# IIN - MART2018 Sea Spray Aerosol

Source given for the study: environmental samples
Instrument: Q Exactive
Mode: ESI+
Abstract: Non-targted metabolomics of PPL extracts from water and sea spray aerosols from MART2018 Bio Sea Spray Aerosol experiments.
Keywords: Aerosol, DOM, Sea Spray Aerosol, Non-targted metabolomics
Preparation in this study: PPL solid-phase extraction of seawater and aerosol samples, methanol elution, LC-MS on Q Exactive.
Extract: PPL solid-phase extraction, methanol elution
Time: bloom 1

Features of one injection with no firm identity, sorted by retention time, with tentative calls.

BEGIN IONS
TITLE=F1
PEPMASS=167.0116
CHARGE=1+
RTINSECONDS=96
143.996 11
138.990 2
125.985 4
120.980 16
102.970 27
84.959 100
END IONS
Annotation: Likely inorganic or metal-containing ion. Confidence 0.80.

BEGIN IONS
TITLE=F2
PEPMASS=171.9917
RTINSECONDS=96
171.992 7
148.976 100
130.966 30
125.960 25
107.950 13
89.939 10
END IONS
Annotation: Likely inorganic or metal-containing ion. Confidence 0.80.

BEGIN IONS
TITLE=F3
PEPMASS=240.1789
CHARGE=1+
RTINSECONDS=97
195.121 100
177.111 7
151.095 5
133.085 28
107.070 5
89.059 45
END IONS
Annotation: [M+NH4]+ of C10H22O5, probably 3,6,9,12-Tetraoxatetradecan-1-ol, CCOCCOCCOCCOCCO. Likely class: Organooxygen compounds. Confidence 0.73.
Ranked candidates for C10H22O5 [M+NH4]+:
  3,6,9,12-Tetraoxatetradecan-1-ol, CCOCCOCCOCCOCCO, p=73%
  something else, p=27%
Annotated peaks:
  195.121 = C8H19O5+ loss of C2H7N
  177.111 = C8H17O4+ loss of C2H9NO
  151.095 = C6H15O4+ (piece *OCCOCCOCCO)
  107.070 = C4H11O3+ (piece *OCCOCCO)
  89.059 = C4H9O2+ loss of C6H17NO3

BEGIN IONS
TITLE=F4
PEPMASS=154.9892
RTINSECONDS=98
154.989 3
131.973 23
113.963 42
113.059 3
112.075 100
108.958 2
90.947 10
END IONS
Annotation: Likely iron adduct ion: FeC4H7N2O+. This scan alone may not settle the call. Confidence 0.90.

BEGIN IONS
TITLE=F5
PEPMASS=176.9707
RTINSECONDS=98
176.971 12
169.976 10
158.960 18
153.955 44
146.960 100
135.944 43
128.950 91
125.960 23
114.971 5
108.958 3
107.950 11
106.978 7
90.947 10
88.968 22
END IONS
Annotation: Likely inorganic or metal-containing ion. Confidence 0.80.

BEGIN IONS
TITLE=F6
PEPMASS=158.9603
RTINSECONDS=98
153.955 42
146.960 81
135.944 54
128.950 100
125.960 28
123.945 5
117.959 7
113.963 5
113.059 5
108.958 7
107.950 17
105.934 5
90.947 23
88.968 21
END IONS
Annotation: Likely inorganic or metal-containing ion. Confidence 0.80.

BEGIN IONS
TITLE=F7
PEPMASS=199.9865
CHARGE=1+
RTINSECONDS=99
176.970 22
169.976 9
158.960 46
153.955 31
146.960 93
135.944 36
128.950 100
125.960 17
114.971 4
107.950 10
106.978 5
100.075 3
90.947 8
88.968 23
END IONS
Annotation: Likely inorganic or metal-containing ion. Confidence 0.80.

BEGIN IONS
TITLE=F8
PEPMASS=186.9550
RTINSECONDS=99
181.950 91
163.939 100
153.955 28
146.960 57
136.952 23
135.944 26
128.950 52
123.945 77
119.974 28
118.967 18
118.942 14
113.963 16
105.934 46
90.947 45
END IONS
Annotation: Likely inorganic or metal-containing ion. Confidence 0.80.
